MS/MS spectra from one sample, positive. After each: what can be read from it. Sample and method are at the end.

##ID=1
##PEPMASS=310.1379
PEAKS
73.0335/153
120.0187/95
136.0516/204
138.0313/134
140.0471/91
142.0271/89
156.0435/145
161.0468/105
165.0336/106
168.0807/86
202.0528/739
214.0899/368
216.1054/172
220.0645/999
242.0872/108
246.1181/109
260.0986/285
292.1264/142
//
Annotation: Mass differences fit H2O to 292.1264. It comes off at 22 s.

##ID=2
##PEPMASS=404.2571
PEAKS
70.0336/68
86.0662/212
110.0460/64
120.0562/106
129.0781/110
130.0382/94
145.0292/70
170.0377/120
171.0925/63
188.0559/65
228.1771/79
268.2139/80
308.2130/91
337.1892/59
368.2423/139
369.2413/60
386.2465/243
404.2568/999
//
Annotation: Mass differences fit H2O to 386.2465. It comes off at 176 s.

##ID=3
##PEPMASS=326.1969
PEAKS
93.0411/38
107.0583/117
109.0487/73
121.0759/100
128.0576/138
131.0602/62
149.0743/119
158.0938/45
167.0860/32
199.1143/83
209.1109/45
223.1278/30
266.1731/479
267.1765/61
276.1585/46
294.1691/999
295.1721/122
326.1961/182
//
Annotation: Mass differences fit CH4O to 294.1691. Fragments with one fitting formula: 131.0602 C8H7N2+, 121.0759 C7H9N2+, 109.0487 C3H9O4+. It comes off at 187 s.

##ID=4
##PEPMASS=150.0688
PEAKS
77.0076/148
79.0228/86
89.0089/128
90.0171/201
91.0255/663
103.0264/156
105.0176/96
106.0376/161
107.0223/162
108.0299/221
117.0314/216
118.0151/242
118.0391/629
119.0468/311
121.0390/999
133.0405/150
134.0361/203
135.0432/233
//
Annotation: Unknown. It comes off at 52 s.

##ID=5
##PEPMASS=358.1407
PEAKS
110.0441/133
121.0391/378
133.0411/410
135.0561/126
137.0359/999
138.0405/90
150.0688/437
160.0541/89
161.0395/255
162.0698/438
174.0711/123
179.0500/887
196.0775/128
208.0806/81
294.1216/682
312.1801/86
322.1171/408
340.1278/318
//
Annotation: Unknown. It comes off at 51 s.

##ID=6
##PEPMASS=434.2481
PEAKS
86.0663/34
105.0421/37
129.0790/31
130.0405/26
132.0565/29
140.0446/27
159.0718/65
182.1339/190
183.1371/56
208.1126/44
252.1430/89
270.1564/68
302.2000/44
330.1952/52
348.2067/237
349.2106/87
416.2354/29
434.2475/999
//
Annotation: Mass differences fit H2O to 416.2354. Fragments with one fitting formula: 140.0446 C5H6N3O2+. It comes off at 200 s.

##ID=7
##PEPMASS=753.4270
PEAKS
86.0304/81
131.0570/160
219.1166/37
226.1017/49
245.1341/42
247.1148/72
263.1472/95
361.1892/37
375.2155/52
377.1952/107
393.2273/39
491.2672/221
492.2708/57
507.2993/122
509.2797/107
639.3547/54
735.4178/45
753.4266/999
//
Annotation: Not annotated. It comes off at 152 s.

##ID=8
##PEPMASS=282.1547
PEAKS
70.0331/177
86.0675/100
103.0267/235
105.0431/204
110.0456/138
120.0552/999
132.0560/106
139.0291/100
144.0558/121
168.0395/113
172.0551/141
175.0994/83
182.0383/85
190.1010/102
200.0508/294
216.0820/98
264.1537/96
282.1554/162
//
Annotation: Fragments with one fitting formula: 168.0395 C6H6N3O3+, 120.0552 C6H6N3+. It comes off at 162 s.

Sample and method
Source given for the study: Several mushrooms species
Instrument: impact HD
Study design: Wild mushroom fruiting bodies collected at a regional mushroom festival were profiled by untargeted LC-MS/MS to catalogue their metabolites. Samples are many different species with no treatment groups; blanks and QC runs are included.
Run details: setting: wild collected, mushroom festival, rural; material: mushroom fruiting body tissue; extract: methanol
Project: Mount Pisgah Mushrooms 2019 Samples
